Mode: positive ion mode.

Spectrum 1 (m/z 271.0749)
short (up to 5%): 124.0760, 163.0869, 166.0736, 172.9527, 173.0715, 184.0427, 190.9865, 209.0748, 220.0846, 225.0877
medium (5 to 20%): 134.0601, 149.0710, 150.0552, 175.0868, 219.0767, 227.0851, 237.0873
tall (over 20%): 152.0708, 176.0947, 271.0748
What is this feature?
Tentatively Cc1ncc(CO)c(C2NC(C(=O)O)CS2)c1O (C11H14N2O4S, [M+H]+). Class: Carboxylic acids and derivatives. Confidence 0.56. RT = 0.5 min.
Candidates for C11H14N2O4S [M+H]+, with the chance of each: Cc1ncc(CO)c(C2NC(C(=O)O)CS2)c1O, p=0.56; Cc1ncc(CO)c(C=NC(CS)C(=O)O)c1O (in silico), p=0.07; something else, p=0.37
Peak formulas, by exact mass: m/z 134.0601 C8H8NO+; m/z 149.0710 C8H9N2O+; m/z 150.0552 C8H8NO2+; m/z 152.0708 C8H10NO2+; m/z 163.0869 C9H11N2O+; m/z 175.0868 C10H11N2O+ (loss of CH4O3S); m/z 176.0947 C10H12N2O+•; m/z 219.0767 C11H11N2O3+ (loss of H4OS); m/z 227.0851 C10H15N2O2S+ (loss of CO2); m/z 237.0873 C11H13N2O4+ (loss of H2S); m/z 271.0748 C11H15N2O4S+ (precursor)

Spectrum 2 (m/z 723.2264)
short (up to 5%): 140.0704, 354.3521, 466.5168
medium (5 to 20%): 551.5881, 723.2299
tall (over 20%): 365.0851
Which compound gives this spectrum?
C35H40NaO15+; most likely C35H40O15 as [M+Na]+. No structure assigned. Class: Lignan glycosides. This ion alone may not settle the call. Confidence 0.87. RT = 2.7 min.
Peak formulas, by exact mass: m/z 365.0851 C15H18NaO9+; m/z 723.2299 C35H40NaO15+ (precursor)

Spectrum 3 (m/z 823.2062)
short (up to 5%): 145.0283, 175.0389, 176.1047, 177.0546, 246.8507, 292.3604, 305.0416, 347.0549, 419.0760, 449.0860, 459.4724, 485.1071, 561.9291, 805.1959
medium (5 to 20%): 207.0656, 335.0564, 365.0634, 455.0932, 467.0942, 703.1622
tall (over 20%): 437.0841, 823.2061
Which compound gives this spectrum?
Tentatively 6'''-O-Sinapoylsaponarin, COc1cc(C=CC(=O)OCC2OC(Oc3cc4oc(-c5ccc(O)cc5)cc(=O)c4c(O)c3C3OC(CO)C(O)C(O)C3O)C(O)C(O)C2O)cc(OC)c1O or a related isomer (C38H40O19, [M+Na]+). Class: Flavonoids. Confidence 0.53. RT = 2.6 min.
Candidates for C38H40O19 [M+Na]+, with the chance of each: 6'''-O-Sinapoylsaponarin, COc1cc(C=CC(=O)OCC2OC(Oc3cc4oc(-c5ccc(O)cc5)cc(=O)c4c(O)c3C3OC(CO)C(O)C(O)C3O)C(O)C(O)C2O)cc(OC)c1O, p=0.32; 2''-O-(6-sinapoylglucosyl)isovitexin, COc1cc(C=CC(=O)OCC2OC(OC3C(c4c(O)cc5oc(-c6ccc(O)cc6)cc(=O)c5c4O)OC(CO)C(O)C3O)C(O)C(O)C2O)cc(OC)c1O, p=0.12; something else, p=0.56
Peak formulas, by exact mass: m/z 145.0283 C9H5O2+; m/z 175.0389 C10H7O3+; m/z 177.0546 C10H9O3+; m/z 207.0656 C11H11O4+; m/z 305.0416 C16H10NaO5+; m/z 335.0564 C19H11O6+; m/z 347.0549 C20H11O6+; m/z 365.0634 C18H14NaO7+; m/z 419.0760 C23H15O8+; m/z 437.0841 C21H18NaO9+; m/z 467.0942 C22H20NaO10+; m/z 703.1622 C34H32NaO15+; m/z 805.1959 C38H38NaO18+ (loss of H2O); m/z 823.2061 C38H40NaO19+ (precursor)

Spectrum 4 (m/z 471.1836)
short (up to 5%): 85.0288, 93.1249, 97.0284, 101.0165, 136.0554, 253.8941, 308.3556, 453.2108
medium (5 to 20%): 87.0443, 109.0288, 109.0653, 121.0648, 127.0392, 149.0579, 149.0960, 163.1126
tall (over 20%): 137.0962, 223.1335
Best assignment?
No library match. No formula scored well. Low-mass fragments fit 149.0960 C10H13O+, 137.0962 C9H13O+, 127.0392 C6H7O3+, 121.0648 C8H9O+, 109.0653 C7H9O+, 109.0288 C6H5O2+, 87.0443 C4H7O2+. RT = 2.6 min

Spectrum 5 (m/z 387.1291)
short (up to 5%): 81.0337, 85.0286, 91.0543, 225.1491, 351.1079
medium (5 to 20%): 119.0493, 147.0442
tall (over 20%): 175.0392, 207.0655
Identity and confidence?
[M+H]+ of C17H22O10; probably Sinapoylhexoside, COc1cc(C=CC(=O)OC2OC(CO)C(O)C(O)C2O)cc(OC)c1O or a near isomer. Class: Cinnamic acids and derivatives. Confidence 0.78. RT = 2.2 min.
Candidates for C17H22O10 [M+H]+, with the chance of each: COc1cc(C=CC(=O)OCC2OC(O)C(O)C(O)C2O)cc(OC)c1O, p=0.11; Sinapoylhexoside, COc1cc(C=CC(=O)OC2OC(CO)C(O)C(O)C2O)cc(OC)c1O, p=0.10; something else, p=0.79
Peak formulas, by exact mass: m/z 119.0493 C8H7O+; m/z 147.0442 C9H7O2+; m/z 175.0392 C10H7O3+; m/z 207.0655 C11H11O4+

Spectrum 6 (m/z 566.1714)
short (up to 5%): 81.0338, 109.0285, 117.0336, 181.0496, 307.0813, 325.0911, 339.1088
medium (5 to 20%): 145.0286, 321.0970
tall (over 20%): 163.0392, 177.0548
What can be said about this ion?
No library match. Tentative formulas, best first: C22H32NO16+ (score 0.70, explains 100%). Under C22H32NO16+: fragment formulas: 339.1088 C16H19O8+, 321.0970 C16H17O7+, 177.0548 C10H9O3+, 163.0392 C9H7O3+, 145.0286 C9H5O2+. RT = 2.1 min

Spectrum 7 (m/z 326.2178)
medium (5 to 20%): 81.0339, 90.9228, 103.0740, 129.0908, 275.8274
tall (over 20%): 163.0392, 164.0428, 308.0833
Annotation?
Ion formula C14H32NO7+; adduct and structure open. This scan alone may not settle the call. Much of the strong signal is not assigned to this ion. RT = 1.9 min

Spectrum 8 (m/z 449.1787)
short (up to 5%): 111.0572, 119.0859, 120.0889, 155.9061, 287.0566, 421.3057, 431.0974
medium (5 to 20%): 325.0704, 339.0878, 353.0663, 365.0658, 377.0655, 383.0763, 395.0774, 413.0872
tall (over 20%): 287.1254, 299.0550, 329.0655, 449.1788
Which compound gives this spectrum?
C21H30NaO9+; most likely C21H30O9 as [M+Na]+. No structure assigned. Confidence 0.80. RT = 2.5 min.
Peak formulas, by exact mass: m/z 287.1254 C15H20NaO4+; m/z 449.1788 C21H30NaO9+ (precursor)

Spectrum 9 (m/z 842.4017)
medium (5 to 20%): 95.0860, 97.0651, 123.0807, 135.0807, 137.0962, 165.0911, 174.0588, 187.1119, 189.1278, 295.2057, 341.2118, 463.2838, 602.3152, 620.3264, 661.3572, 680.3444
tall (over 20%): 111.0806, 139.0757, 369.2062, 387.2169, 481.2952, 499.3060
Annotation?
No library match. No formula scored well. Low-mass fragments fit 139.0757 C8H11O2+, 137.0962 C9H13O+, 135.0807 C9H11O+, 123.0807 C8H11O+, 111.0806 C7H11O+, 97.0651 C6H9O+, 95.0860 C7H11+. RT = 3.0 min

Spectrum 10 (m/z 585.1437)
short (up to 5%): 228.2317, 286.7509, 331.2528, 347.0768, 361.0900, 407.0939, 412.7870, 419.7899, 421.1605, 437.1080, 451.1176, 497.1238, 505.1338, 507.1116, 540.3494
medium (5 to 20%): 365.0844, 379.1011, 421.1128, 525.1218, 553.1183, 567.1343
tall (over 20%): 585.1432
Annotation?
C23H30NaO16+; most likely C23H30O16 as [M+Na]+. No structure assigned. Confidence 0.84. RT = 2.1 min.
Peak formulas, by exact mass: m/z 347.0768 C17H15O8+; m/z 361.0900 C16H18NaO8+; m/z 365.0844 C15H18NaO9+; m/z 379.1011 C16H20NaO9+; m/z 407.0939 C17H20NaO10+; m/z 421.1128 C20H21O10+; m/z 437.1080 C20H21O11+; m/z 505.1338 C22H26NaO12+ (loss of CH4O4); m/z 507.1116 C21H24NaO13+ (loss of C2H6O3); m/z 525.1218 C21H26NaO14+ (loss of C2H4O2); m/z 553.1183 C22H26NaO15+ (loss of CH4O); m/z 567.1343 C23H28NaO15+ (loss of H2O); m/z 585.1432 C23H30NaO16+ (precursor)

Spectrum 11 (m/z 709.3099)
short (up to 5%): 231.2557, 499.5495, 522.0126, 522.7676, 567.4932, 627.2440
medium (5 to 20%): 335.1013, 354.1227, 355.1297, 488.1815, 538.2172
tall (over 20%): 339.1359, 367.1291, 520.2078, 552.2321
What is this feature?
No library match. Tentative formulas, best first: C39H46N2NaO9+ (score 0.11, explains 83%). RT = 3.0 min

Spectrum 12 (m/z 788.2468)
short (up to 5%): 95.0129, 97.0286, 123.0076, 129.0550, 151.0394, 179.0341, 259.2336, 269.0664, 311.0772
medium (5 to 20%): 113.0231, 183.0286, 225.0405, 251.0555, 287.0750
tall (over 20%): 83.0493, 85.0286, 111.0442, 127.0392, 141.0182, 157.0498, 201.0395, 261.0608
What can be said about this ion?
C30H46NO23+; most likely C30H42O23 as [M+NH4]+. No structure assigned. Confidence 0.86. RT = 2.2 min.
Peak formulas, by exact mass: m/z 83.0493 C5H7O+; m/z 85.0286 C4H5O2+; m/z 111.0442 C6H7O2+; m/z 113.0231 C5H5O3+; m/z 127.0392 C6H7O3+; m/z 129.0550 C6H9O3+; m/z 141.0182 C6H5O4+; m/z 151.0394 C8H7O3+; m/z 157.0498 C7H9O4+; m/z 183.0286 C8H7O5+; m/z 201.0395 C8H9O6+; m/z 225.0405 C10H9O6+; m/z 251.0555 C12H11O6+; m/z 261.0608 C10H13O8+; m/z 269.0664 C12H13O7+; m/z 311.0772 C14H15O8+

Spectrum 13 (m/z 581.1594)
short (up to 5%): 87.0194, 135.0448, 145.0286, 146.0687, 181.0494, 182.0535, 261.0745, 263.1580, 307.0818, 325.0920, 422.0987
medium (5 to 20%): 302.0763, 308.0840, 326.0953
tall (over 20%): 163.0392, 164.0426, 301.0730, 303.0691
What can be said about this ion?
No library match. No formula scored well. RT = 2.0 min

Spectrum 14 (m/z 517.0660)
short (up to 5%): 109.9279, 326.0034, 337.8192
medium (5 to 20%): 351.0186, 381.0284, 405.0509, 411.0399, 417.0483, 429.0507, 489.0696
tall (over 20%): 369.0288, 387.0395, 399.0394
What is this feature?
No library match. Tentative formulas, best first: C14H22NaO19+ (score 0.62, explains 89%). Top candidate: [M+Na]+ of C14H22O19. Under C14H22NaO19+: peaks explained: 489.0696 C13H22NaO18+, 417.0483 C10H18NaO16+, 405.0509 C11H17O16+, 399.0394 C10H16NaO15+, 387.0395 C9H16NaO15+, 381.0284 C10H14NaO14+, 369.0288 C9H14NaO14+. RT = 2.5 min

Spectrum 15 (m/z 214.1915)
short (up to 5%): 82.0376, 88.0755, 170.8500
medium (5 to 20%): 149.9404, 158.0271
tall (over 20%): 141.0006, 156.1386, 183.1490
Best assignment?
Best ion formula, uncertain: C11H24N3O+. Confidence 0.72. RT = 2.9 min.
Peak formulas, by exact mass: m/z 88.0755 C4H10NO+; m/z 156.1386 C9H18NO+ (loss of C2H6N2); m/z 183.1490 C10H19N2O+ (loss of CH5N)

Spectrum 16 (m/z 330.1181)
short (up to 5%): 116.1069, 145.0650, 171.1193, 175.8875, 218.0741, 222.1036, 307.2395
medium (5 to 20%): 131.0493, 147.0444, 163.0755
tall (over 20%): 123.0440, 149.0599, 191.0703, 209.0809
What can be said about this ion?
C14H20NO8+; most likely C14H16O8 as [M+NH4]+. No structure assigned. Confidence 0.72. RT = 2.3 min.
Peak formulas, by exact mass: m/z 123.0440 C7H7O2+; m/z 131.0493 C9H7O+; m/z 147.0444 C9H7O2+; m/z 149.0599 C9H9O2+; m/z 163.0755 C10H11O2+; m/z 191.0703 C11H11O3+; m/z 209.0809 C11H13O4+

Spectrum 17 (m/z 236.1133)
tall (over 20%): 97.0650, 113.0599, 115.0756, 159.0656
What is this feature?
C9H18NO6+; most likely C9H14O6 as [M+NH4]+. No structure assigned. Confidence 0.86. RT = 2.4 min.
Candidates for C9H14O6 [M+NH4]+, with the chance of each: triacetin, CC(=O)OCC(COC(C)=O)OC(C)=O, p=0.22; something else, p=0.78
Peak formulas, by exact mass: m/z 97.0650 C6H9O+; m/z 113.0599 C6H9O2+; m/z 115.0756 C6H11O2+; m/z 159.0656 C7H11O4+ (loss of C2H7NO2)

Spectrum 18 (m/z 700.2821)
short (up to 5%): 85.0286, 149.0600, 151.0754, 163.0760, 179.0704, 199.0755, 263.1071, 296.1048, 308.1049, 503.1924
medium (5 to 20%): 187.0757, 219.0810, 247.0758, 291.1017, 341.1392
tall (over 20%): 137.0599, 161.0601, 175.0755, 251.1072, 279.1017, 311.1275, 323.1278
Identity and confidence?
Tentatively COc1cc(C2Oc3c(OC)cc(C=CCOC4OC(CO)C(O)C(O)C4O)cc3C2CO)ccc1OC1OC(CO)C(O)C(O)C1O or a related isomer (C32H42O16, [M+NH4]+). Class: 2-arylbenzofuran flavonoids. Confidence 0.53. RT = 2.2 min.
Peak formulas, by exact mass: m/z 137.0599 C8H9O2+; m/z 161.0601 C10H9O2+; m/z 175.0755 C11H11O2+; m/z 187.0757 C12H11O2+; m/z 199.0755 C13H11O2+; m/z 219.0810 C16H11O+; m/z 247.0758 C17H11O2+; m/z 251.1072 C17H15O2+; m/z 279.1017 C18H15O3+; m/z 291.1017 C19H15O3+; m/z 311.1275 C19H19O4+; m/z 323.1278 C20H19O4+; m/z 341.1392 C20H21O5+

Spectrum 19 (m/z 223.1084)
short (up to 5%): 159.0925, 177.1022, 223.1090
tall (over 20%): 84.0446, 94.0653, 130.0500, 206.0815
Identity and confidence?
Tentatively H-glu(anilide)-oh, NC(CCC(=O)Nc1ccccc1)C(=O)O (C11H14N2O3, [M+H]+). Class: Carboxylic acids and derivatives. Confidence 0.68. RT = 1.1 min.
Candidates for C11H14N2O3 [M+H]+, with the chance of each: H-glu(anilide)-oh, NC(CCC(=O)Nc1ccccc1)C(=O)O, p=0.68; something else, p=0.32
Peak formulas, by exact mass: m/z 84.0446 C4H6NO+; m/z 94.0653 C6H8N+; m/z 130.0500 C5H8NO3+ (loss of C6H7N); m/z 206.0815 C11H12NO3+ (loss of NH3); m/z 223.1090 C11H15N2O3+ (precursor)

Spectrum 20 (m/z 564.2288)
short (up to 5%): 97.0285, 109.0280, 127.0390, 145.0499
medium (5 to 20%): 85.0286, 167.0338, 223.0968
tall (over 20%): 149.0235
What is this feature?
Best ion formula, uncertain: C24H38NO14+. This ion alone may not settle the call. Confidence 0.85. RT = 2.8 min.
Peak formulas, by exact mass: m/z 85.0286 C4H5O2+; m/z 127.0390 C6H7O3+; m/z 145.0499 C6H9O4+; m/z 149.0235 C8H5O3+; m/z 167.0338 C8H7O4+; m/z 223.0968 C12H15O4+

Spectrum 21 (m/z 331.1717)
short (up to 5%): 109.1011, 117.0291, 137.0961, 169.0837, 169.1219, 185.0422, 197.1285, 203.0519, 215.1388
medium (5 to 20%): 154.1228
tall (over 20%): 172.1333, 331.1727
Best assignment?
Best ion formula, uncertain: C14H28NaO7+. This ion alone may not settle the call. RT = 2.1 min

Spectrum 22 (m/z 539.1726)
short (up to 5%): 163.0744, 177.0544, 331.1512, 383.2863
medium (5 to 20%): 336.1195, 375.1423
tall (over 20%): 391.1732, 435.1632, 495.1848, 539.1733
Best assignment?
C23H32NaO13+; most likely C23H32O13 as [M+Na]+. No structure assigned. This scan alone may not settle the call. Confidence 0.74. RT = 2.9 min.
Peak formulas, by exact mass: m/z 177.0544 C10H9O3+; m/z 331.1512 C17H24NaO5+; m/z 336.1195 C15H21NaO7+•; m/z 375.1423 C18H24NaO7+; m/z 391.1732 C19H28NaO7+; m/z 435.1632 C20H28NaO9+; m/z 495.1848 C22H32NaO11+ (loss of CO2); m/z 539.1733 C23H32NaO13+ (precursor)

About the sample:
Organism: Cucumis melo
Acquired on: Q Exactive
Study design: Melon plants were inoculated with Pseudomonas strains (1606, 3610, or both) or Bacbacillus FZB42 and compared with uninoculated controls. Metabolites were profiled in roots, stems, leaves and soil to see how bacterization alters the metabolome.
Treatment: Bacillus FZB42
Material: leaf 1
Data set: bacterized plants
